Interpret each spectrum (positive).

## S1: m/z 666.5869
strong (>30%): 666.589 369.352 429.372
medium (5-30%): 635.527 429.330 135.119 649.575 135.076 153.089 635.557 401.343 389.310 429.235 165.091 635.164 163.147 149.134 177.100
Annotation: Likely formula C44H72O3 ([M+NH4]+, ion C44H76NO3+). A better scan would help confirm this. RT = 9.8 min.
Possible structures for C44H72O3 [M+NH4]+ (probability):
  0.13 CCCCCCCCCCCCCCCC(=O)Oc1cc2c(c(C)c1C)OC(C)(CCC=C(C)CCC=C(C)CCC=C(C)C)CC2 (in silico)
  0.87 other
Assigned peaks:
  m/z 149.134 C11H17+
  m/z 165.091 C10H13O2+
  m/z 369.352 C27H45+
  m/z 389.310 C25H41O3+
  m/z 401.343 C27H45O2+
  m/z 429.372 C29H49O2+
  m/z 666.589 precursor

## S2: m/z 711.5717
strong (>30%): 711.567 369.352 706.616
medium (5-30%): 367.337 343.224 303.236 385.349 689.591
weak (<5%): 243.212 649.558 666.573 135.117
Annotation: Probably CE 20:4;O, C47H76O3, as [M+Na]+. RT = 9.8 min.
Assigned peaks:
  m/z 243.212 C18H27+
  m/z 343.224 C20H32NaO3+
  m/z 711.567 precursor

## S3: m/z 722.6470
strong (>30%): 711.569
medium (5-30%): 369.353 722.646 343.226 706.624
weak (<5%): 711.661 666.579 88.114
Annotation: Best ion formula, uncertain: C48H84NO3+. A better scan would help confirm this. Some main peaks are unassigned, so the spectrum may be mixed. RT = 9.8 min

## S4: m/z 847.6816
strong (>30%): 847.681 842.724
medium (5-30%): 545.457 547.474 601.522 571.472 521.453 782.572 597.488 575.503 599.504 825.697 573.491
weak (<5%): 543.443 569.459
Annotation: Best ion formula, uncertain: C53H92NaO6+. RT = 9.9 min

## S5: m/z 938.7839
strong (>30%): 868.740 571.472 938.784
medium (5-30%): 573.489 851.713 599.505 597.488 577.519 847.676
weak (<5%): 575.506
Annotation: Best ion formula, uncertain: C57H105NNaO7+. Another ion of the same compound would help confirm this. RT = 9.9 min

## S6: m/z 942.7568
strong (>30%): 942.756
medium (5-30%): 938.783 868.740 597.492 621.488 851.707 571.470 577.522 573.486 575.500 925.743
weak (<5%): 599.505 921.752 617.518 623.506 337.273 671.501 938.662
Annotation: Best ion formula, uncertain: C61H100NO6+. RT = 9.9 min

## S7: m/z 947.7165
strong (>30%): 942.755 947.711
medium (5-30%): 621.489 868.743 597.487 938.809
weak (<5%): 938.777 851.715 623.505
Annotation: Best ion formula, uncertain: C61H96NaO6+. RT = 9.9 min

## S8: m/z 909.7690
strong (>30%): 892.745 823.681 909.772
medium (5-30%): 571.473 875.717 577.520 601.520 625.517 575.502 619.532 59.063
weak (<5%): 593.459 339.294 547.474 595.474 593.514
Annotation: Best ion formula, uncertain: C57H101N2O6+. Another ion of the same compound would help confirm this. RT = 9.9 min.
Assigned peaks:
  m/z 619.532 C39H71O5+
  m/z 823.681 C53H91O6+ (C4H10N2 lost)
  m/z 875.717 C56H95N2O5+ (CH6O lost)
  m/z 892.745 C57H98NO6+ (NH3 lost)
  m/z 909.772 precursor

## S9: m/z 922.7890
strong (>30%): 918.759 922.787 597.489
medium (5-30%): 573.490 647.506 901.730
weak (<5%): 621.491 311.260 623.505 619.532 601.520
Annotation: Composition C59H104NO6+; not identified further. RT = 9.9 min

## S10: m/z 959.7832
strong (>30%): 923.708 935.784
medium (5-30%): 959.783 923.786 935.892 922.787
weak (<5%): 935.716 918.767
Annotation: Best ion formula, uncertain: C61H103N2O6+. Another ion of the same compound would help confirm this. Some main peaks are unassigned, so the spectrum may be mixed. RT = 9.9 min

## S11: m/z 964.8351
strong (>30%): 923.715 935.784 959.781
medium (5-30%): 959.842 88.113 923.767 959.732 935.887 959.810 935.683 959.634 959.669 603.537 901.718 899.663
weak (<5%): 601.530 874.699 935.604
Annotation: Best ion formula, uncertain: C62H110NO6+. RT = 9.9 min

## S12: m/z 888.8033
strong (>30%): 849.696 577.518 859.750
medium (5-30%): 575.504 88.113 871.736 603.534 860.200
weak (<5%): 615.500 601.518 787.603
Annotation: Composition C56H106NO6+; not identified further. A better scan would help confirm this. RT = 10.0 min

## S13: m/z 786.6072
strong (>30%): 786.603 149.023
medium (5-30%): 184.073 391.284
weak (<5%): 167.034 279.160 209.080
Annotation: Best ion formula, uncertain: C44H85NO8P+. Likely class: Glycerophospholipids. RT = 10.0 min.
Assigned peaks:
  m/z 149.023 C8H5O3+
  m/z 167.034 C8H7O4+
  m/z 184.073 C5H15NO4P+
  m/z 279.160 C16H23O4+
  m/z 391.284 C24H39O4+
  m/z 786.603 precursor

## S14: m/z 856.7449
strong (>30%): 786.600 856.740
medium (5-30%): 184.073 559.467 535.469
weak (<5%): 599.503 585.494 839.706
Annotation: Best ion formula, uncertain: C54H98NO6+. Some main peaks are unassigned, so the spectrum may be mixed. RT = 10.0 min

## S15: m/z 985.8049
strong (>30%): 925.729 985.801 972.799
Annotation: Best ion formula, uncertain: C63H105N2O6+. Another ion of the same compound would help confirm this. RT = 10.0 min.
Assigned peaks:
  m/z 925.729 C61H97O6+ (C2H8N2 lost)
  m/z 985.801 precursor

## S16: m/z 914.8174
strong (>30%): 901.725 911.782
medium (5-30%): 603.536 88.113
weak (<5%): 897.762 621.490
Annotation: Composition C58H108NO6+; not identified further. Some main peaks are unassigned, so the spectrum may be mixed. RT = 10.1 min

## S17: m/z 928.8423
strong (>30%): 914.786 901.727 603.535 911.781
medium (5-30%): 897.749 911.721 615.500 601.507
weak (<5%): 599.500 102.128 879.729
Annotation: Best ion formula, uncertain: C59H110NO6+. Some main peaks are unassigned, so the spectrum may be mixed. RT = 10.1 min

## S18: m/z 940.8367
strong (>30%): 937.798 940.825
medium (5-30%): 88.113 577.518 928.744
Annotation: Composition C60H110NO6+; not identified further. A better scan would help confirm this. RT = 10.1 min

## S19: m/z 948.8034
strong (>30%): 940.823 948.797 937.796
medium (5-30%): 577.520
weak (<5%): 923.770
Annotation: Composition C61H106NO6+; not identified further. A better scan would help confirm this. Some main peaks are unassigned, so the spectrum may be mixed. RT = 10.1 min

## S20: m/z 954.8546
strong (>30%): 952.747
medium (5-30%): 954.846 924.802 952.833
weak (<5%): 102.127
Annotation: Best ion formula, uncertain: C61H112NO6+. Some main peaks are unassigned, so the spectrum may be mixed. RT = 10.1 min

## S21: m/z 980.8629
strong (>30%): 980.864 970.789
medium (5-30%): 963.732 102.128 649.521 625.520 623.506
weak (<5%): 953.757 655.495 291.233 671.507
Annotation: Composition C63H114NO6+; not identified further. A better scan would help confirm this. RT = 10.2 min

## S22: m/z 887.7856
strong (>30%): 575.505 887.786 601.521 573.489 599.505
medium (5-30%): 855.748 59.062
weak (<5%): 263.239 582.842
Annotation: Best ion formula, uncertain: C55H103N2O6+. Another ion of the same compound would help confirm this. RT = 10.2 min

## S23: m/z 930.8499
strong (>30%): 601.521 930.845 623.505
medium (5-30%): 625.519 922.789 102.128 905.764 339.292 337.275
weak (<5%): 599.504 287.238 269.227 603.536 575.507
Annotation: Best ion formula, uncertain: C59H112NO6+. RT = 10.2 min.
Assigned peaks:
  m/z 287.238 C20H31O+
  m/z 337.275 C21H37O3+
  m/z 339.292 C21H39O3+
  m/z 601.521 C39H69O4+
  m/z 930.845 precursor

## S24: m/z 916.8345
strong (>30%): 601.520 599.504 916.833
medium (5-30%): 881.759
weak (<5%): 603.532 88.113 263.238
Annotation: Best ion formula, uncertain: C58H110NO6+. RT = 10.3 min.
Assigned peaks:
  m/z 601.520 C39H69O4+
  m/z 603.532 C39H71O4+
  m/z 916.833 precursor

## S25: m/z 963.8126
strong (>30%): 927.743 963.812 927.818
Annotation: Best ion formula, uncertain: C61H107N2O6+. Another ion of the same compound would help confirm this. Some main peaks are unassigned, so the spectrum may be mixed. RT = 10.3 min

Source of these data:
Sample origin: Mus musculus
Study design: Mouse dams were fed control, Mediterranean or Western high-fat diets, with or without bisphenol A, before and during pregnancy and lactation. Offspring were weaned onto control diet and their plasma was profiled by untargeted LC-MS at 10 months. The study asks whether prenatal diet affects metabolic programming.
Sample: treatment: maternal Mediterranean high-fat diet, no BPA; material: plasma; time: 10 months
Study: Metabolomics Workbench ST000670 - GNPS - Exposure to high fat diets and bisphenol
